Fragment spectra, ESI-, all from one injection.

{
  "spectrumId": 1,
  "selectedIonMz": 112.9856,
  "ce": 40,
  "ms2": {"40.0193": 3, "44.9982": 12, "68.9958": [100, "CF3-"], "112.9857": [31, "C2F3O2- (precursor)"]}
}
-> [M-H]- of C2HF3O2, probably Trifluoroacetic acid, O=C(O)C(F)(F)F. tR 0.2 min.
Chance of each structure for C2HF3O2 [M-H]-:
  Trifluoroacetic acid, O=C(O)C(F)(F)F 0.82
  none of these 0.18

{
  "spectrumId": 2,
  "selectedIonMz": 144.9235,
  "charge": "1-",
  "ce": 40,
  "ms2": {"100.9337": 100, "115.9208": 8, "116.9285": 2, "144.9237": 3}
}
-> Likely inorganic or metal-containing ion. tR 0.3 min.

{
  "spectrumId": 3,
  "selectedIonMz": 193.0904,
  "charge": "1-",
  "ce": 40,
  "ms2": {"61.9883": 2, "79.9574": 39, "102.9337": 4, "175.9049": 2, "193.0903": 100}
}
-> Ion formula probably C8H17O3S-. tR 0.3 min.
Chance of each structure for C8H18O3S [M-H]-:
  octane-1-sulfonic acid, CCCCCCCCS(=O)(=O)O 0.29
  none of these 0.71

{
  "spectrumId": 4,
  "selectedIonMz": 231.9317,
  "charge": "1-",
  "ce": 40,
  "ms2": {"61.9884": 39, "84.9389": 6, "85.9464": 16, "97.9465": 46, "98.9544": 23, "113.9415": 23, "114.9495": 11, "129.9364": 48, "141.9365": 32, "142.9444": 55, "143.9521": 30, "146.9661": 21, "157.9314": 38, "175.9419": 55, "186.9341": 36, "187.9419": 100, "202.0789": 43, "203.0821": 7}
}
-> Likely inorganic or metal-containing ion. tR 0.3 min.

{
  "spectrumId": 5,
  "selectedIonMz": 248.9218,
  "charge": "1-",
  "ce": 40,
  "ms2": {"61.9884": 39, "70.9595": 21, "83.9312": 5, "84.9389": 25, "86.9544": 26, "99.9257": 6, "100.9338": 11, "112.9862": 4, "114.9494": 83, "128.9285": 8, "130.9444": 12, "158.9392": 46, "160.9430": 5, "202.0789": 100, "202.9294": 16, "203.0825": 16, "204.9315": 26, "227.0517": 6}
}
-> Likely inorganic or metal-containing ion. tR 0.3 min.

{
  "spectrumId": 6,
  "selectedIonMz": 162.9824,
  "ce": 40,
  "ms2": {"61.9883": 9, "91.0555": 7, "116.9208": 9, "118.9926": [100, "C2F5-"], "162.9830": [6, "C3F5O2- (precursor)"]}
}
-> [M-H]- of C3HF5O2, probably PFPrA, O=C(O)C(F)(F)C(F)(F)F. tR 0.3 min.
Chance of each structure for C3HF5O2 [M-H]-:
  PFPrA, O=C(O)C(F)(F)C(F)(F)F 0.76
  none of these 0.24

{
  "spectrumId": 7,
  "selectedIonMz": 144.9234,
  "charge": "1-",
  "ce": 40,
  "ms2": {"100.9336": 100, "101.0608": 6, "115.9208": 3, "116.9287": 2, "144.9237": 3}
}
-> Likely inorganic or metal-containing ion. tR 0.3 min.

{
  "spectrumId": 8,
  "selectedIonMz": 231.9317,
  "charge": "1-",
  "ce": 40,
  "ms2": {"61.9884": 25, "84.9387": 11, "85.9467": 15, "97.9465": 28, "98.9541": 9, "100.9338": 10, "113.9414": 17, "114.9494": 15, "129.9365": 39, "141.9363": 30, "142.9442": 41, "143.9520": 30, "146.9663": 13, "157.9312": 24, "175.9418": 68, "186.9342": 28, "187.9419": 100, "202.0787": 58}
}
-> Likely inorganic or metal-containing ion. tR 0.3 min.

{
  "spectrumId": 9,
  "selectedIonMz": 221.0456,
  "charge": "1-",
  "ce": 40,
  "ms2": {"61.9884": 3, "91.0556": [8, "C7H7-"], "100.9337": 3, "107.0505": [13, "C7H7O-"], "131.0504": [5, "C9H7O-"], "133.0659": [73, "C9H9O-"], "163.0409": 2, "177.0558": [100, "C10H9O3-"], "202.0788": 61, "203.0831": 10, "221.0462": [22, "C11H9O5- (precursor)"]}
}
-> Likely formula C11H10O5 ([M-H]-, ion C11H9O5-). A better scan would help confirm this. tR 0.3 min.
Chance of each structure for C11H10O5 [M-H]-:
  Ochratoxin beta, CC1Cc2ccc(C(=O)O)c(O)c2C(=O)O1 0.12
  CC1Cc2c(C(=O)O)ccc(O)c2C(=O)O1 0.10
  Sphagnum acid, O=C(O)C=C(CC(=O)O)c1ccc(O)cc1 0.07
  4-(furan-2-ylmethylidene)-3-methylpent-2-enedioic acid, CC(=CC(=O)O)C(=Cc1ccco1)C(=O)O 0.03
  none of these 0.68

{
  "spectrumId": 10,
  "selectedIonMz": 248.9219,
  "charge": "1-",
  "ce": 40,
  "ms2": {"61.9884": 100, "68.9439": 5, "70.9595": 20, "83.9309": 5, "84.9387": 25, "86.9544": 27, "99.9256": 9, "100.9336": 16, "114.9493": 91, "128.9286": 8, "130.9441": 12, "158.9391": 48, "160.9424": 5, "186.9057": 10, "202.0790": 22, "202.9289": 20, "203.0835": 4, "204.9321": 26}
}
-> Likely inorganic or metal-containing ion. tR 0.3 min.

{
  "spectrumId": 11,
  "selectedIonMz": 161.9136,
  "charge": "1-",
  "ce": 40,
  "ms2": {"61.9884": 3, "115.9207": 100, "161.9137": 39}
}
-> Likely inorganic or metal-containing ion. A better scan would help confirm this. tR 0.4 min.

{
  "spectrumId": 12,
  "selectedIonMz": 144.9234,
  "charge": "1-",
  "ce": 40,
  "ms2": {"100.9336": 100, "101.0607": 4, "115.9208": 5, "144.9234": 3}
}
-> Likely inorganic or metal-containing ion. tR 0.4 min.

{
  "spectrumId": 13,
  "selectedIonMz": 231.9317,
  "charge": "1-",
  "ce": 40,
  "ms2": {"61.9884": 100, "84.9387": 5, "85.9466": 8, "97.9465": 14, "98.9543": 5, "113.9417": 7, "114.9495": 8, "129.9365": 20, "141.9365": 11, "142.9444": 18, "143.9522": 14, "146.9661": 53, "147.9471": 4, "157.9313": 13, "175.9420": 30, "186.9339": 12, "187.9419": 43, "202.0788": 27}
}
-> Likely inorganic or metal-containing ion. tR 0.4 min.

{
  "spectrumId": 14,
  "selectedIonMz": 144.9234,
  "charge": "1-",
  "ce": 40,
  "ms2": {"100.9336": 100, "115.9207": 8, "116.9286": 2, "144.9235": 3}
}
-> Likely inorganic or metal-containing ion. tR 0.4 min.

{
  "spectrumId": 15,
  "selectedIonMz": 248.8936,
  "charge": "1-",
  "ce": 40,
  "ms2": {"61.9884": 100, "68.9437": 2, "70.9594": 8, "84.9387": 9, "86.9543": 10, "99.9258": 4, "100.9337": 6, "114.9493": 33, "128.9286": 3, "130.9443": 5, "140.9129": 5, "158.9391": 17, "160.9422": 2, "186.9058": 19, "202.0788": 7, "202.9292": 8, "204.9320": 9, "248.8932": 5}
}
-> Likely inorganic or metal-containing ion. The spectrum may be mixed. tR 0.4 min.

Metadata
Instrument: Thermo Orbitrap Exploris 240
Study design: Gastrolobium bilobum plants were studied to find the biosynthetic pathway leading to fluoroacetate. Plants were grown with or without sodium fluoride or fed 13C-labelled precursors, and different tissues were extracted and analysed by untargeted HILIC LC-MS.
Run type: pooled QC
Sample: tissue factor: Pooled Sample; material: Plant; chromatography: HILIC; Acquity BEH (50 mm length × 2.1 mm i.d. 1.7 µm particle size)
Project: Untargeted analysis of Gastrolobium bilobum
